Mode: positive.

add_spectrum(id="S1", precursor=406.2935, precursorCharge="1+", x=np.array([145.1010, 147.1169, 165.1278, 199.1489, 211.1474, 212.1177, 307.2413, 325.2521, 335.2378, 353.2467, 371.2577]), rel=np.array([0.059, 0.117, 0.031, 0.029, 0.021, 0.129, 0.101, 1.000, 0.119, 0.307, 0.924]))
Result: [M+NH4]+ of C24H36O4, probably 3,12-Diketocholanic acid, CC(CCC(=O)O)C1CCC2C3CCC4CC(=O)CCC4(C)C3CC(=O)C12C. Class: Steroids and steroid derivatives. Retention 6.3 min.
Peak assignments: 145.1010: C11H13+; 147.1169: C11H15+; 307.2413: C23H31+ (loss of CH9NO4); 325.2521: C23H33O+ (loss of CH7NO3); 335.2378: C24H31O+ (loss of H9NO3); 353.2467: C24H33O2+ (loss of 2 H2O + NH3); 371.2577: C24H35O3+ (loss of H2O + NH3)
Chance of each structure for C24H36O4 [M+NH4]+: 3,12-Diketocholanic acid, CC(CCC(=O)O)C1CCC2C3CCC4CC(=O)CCC4(C)C3CC(=O)C12C (72%); 3,7-Diketocholanic acid, CC(CCC(=O)O)C1CCC2C3C(=O)CC4CC(=O)CCC4(C)C3CCC12C (5%); none of these (23%)

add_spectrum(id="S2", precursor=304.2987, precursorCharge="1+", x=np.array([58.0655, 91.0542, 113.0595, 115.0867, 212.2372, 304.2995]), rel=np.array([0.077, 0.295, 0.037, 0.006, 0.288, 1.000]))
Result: Tentatively Benzododecinium, CCCCCCCCCCCC[N+](C)(C)Cc1ccccc1 or a related isomer (C21H38N, [M]+). Class: Benzene and substituted derivatives. Retention 6.3 min.
Peak assignments: 58.0655: C3H8N+; 91.0542: C7H7+; 212.2372: C14H30N+ (loss of C7H8); 304.2995: C21H38N+ (precursor)
Chance of each structure for C21H38N [M]+: Benzododecinium, CCCCCCCCCCCC[N+](C)(C)Cc1ccccc1 (64%); none of these (36%)

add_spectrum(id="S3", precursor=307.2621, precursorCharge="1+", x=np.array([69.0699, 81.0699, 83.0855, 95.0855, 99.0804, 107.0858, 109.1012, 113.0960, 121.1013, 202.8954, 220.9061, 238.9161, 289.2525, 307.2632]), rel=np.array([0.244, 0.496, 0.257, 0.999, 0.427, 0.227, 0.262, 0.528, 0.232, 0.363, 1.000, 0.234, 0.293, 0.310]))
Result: Composition C20H35O2+; not identified further. Retention 6.4 min.
Peak assignments: 69.0699: C5H9+; 81.0699: C6H9+; 83.0855: C6H11+; 95.0855: C7H11+; 99.0804: C6H11O+; 107.0858: C8H11+; 109.1012: C8H13+ (loss of C12H22O2); 113.0960: C7H13O+ (loss of C13H22O); 121.1013: C9H13+ (loss of C11H22O2); 289.2525: C20H33O+ (loss of H2O); 307.2632: C20H35O2+ (precursor)

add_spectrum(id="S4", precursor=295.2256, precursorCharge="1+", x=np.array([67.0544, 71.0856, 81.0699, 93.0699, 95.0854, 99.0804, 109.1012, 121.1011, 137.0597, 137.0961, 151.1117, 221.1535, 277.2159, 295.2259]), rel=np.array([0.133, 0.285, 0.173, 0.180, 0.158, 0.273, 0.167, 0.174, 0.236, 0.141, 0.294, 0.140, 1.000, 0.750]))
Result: Ion C18H31O3+, likely [M+H]+ of C18H30O3; structure open. Class: Fatty Acyls. Retention 6.7 min.
Peak assignments: 67.0544: C5H7+; 71.0856: C5H11+; 81.0699: C6H9+; 93.0699: C7H9+; 95.0854: C7H11+; 99.0804: C6H11O+ (loss of C12H20O2); 109.1012: C8H13+ (loss of C10H18O3); 121.1011: C9H13+ (loss of C9H18O3); 137.0597: C8H9O2+ (loss of C10H22O); 137.0961: C9H13O+ (loss of C9H18O2); 151.1117: C10H15O+ (loss of C8H16O2); 221.1535: C14H21O2+ (loss of C4H10O); 277.2159: C18H29O2+ (loss of H2O); 295.2259: C18H31O3+ (precursor)

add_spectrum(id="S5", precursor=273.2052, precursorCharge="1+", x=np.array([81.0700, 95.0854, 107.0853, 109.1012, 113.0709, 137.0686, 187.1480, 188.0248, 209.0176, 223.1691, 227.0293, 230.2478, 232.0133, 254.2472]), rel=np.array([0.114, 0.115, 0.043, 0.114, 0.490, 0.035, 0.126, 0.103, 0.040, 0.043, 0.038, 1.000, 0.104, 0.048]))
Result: Ion formula probably C15H29O4+. Some main peaks are unassigned, so the spectrum may be mixed. Retention 6.8 min.

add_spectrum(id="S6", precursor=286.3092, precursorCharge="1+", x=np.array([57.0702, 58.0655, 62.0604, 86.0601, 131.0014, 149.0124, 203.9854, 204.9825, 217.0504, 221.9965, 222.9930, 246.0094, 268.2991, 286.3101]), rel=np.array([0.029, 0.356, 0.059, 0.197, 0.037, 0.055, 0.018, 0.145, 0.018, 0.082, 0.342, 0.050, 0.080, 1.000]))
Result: Losses from the precursor: H2O to 268.2991. Low-mass fragments fit 86.0601 C4H8NO+, 62.0604 C2H8NO+, 58.0655 C3H8N+, 57.0702 C4H9+. Retention 6.8 min.

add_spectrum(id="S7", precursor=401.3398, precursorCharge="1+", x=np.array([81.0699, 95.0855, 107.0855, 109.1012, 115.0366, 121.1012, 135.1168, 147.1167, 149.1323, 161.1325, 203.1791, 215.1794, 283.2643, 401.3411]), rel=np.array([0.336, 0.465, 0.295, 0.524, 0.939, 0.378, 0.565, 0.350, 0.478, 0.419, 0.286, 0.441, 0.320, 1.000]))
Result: Composition C27H45O2+; not identified further. Class: Steroids and steroid derivatives. Retention 6.8 min.
Peak assignments: 81.0699: C6H9+; 95.0855: C7H11+; 107.0855: C8H11+; 109.1012: C8H13+; 121.1012: C9H13+; 135.1168: C10H15+; 147.1167: C11H15+; 149.1323: C11H17+; 161.1325: C12H17+; 203.1791: C15H23+ (loss of C12H22O2); 215.1794: C16H23+ (loss of C11H22O2); 283.2643: C18H35O2+ (loss of C9H10); 401.3411: C27H45O2+ (precursor)

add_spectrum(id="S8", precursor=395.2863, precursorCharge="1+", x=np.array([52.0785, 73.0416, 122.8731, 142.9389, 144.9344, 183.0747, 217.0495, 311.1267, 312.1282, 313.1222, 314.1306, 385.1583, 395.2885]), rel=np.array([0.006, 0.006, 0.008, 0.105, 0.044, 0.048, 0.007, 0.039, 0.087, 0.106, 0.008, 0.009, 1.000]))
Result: Composition C20H40N2NaO4+; not identified further. Another ion of the same compound would help confirm this. Retention 6.9 min.

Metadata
Organism or sample type: Gorilla gorilla
Acquired on: Q Exactive
Preparation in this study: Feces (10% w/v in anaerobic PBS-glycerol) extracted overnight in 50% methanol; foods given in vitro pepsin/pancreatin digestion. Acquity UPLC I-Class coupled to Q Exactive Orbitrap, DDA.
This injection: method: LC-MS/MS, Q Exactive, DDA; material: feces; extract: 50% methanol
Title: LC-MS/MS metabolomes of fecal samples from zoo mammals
